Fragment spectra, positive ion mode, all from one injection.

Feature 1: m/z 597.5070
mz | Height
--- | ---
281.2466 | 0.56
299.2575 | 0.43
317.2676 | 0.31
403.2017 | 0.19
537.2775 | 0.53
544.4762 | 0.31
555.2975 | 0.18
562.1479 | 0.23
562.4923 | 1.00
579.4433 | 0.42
Tentative composition C36H69O6+. RT 3.0 min.

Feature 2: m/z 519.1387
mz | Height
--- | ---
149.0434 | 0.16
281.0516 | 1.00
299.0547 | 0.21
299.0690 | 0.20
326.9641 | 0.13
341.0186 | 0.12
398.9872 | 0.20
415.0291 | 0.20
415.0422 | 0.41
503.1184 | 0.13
Reads as siloxane background ion. RT 3.0 min.

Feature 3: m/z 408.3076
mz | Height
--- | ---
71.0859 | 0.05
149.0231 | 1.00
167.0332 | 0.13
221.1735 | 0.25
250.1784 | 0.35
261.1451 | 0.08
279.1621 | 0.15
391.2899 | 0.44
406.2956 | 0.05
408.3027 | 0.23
Ion C24H42NO4+, likely [M+NH4]+ of C24H38O4; structure open. Likely class: Benzene and substituted derivatives. RT 3.1 min.
Possible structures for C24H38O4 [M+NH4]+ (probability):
- Bis(2-ethylhexyl) terephthalate, CCCCC(CC)COC(=O)c1ccc(C(=O)OCC(CC)CCCC)cc1 (0.30)
- bis(2-ethylhexyl) benzene-1,3-dicarboxylate, CCCCC(CC)COC(=O)c1cccc(C(=O)OCC(CC)CCCC)c1 (0.09)
- dioctyl benzene-1,4-dicarboxylate, CCCCCCCCOC(=O)c1ccc(C(=O)OCCCCCCCC)cc1 (0.06)
- bis(6-methylheptyl) benzene-1,3-dicarboxylate, CC(C)CCCCCOC(=O)c1cccc(C(=O)OCCCCCC(C)C)c1 (0.04)
- dioctyl benzene-1,3-dicarboxylate, CCCCCCCCOC(=O)c1cccc(C(=O)OCCCCCCCC)c1 (0.04)
- other (0.47)
Annotated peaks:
- m/z 71.0859 C5H11+
- m/z 149.0231 C8H5O3+
- m/z 167.0332 C8H7O4+
- m/z 221.1735 C11H25O4+ (C13H17N lost)

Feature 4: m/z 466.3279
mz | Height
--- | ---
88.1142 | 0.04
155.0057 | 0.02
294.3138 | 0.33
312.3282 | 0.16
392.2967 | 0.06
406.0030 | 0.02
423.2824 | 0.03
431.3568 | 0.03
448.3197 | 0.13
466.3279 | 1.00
Ion formula C23H49NO6P+; adduct and structure open. A better scan would help confirm this. RT 3.0 min.
Annotated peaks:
- m/z 294.3138 C20H40N+ (C3H9O6P lost)
- m/z 448.3197 C23H47NO5P+ (H2O lost)
- m/z 466.3279 C23H49NO6P+ (precursor)

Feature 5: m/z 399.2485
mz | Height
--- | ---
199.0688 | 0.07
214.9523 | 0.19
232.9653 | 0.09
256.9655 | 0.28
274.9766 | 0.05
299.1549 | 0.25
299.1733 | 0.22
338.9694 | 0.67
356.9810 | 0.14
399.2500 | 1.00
Tentative composition C18H40O7P+. Some main peaks are unassigned, so the spectrum may be mixed. RT 3.0 min.

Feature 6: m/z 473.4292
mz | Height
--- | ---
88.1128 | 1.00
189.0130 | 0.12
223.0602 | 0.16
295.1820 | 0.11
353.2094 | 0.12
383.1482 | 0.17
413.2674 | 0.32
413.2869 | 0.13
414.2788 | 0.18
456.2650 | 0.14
Small ions: 88.1128 C5H14N+. RT 3.1 min.

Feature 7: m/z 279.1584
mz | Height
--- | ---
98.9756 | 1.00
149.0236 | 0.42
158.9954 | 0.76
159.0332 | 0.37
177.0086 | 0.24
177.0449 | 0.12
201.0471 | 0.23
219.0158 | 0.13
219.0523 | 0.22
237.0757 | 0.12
Likely calcium adduct ion: CaC10H27N2O4+. RT 3.1 min.

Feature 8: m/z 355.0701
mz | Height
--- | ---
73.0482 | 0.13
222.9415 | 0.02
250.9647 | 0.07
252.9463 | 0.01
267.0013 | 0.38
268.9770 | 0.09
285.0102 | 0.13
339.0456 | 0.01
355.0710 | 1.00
Reads as siloxane background ion. RT 3.0 min.

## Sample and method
Study design: Plasma lipidomics of patients with metabolic syndrome across several clinic visits, compared with control subjects. Pooled plasma, experiment pools and lipid standards serve as quality controls.
Sample: run type: pooled QC
Data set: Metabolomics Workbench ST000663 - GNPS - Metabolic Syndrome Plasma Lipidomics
